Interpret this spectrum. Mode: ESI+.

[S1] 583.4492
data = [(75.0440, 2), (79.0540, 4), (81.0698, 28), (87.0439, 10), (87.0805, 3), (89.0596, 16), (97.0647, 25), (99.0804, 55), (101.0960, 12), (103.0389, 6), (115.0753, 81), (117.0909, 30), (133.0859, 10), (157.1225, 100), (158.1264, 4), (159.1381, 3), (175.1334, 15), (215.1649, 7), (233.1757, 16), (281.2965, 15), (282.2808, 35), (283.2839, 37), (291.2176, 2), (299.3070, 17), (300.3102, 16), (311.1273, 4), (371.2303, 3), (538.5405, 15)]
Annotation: Ranked ion formulas (unconfirmed): C36H59N2O4+ 0.12. Low-mass fragments fit 157.1225 C9H17O2+, 117.0909 C6H13O2+, 115.0753 C6H11O2+, 103.0389 C4H7O3+, 101.0960 C6H13O+, 99.0804 C6H11O+, 97.0647 C6H9O+, 89.0596 C4H9O2+, 87.0439 C4H7O2+, 81.0698 C6H9+. Often a marker: 89.0596 (polyethylene glycol unit); isomers are possible. Elutes at 11.8 min.

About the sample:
Source: Escherichia coli
MS platform: Orbitrap ID-X
Extract: XAD resin
Medium: M20
Method: Orbitrap ID-X LC-MS/MS
Project: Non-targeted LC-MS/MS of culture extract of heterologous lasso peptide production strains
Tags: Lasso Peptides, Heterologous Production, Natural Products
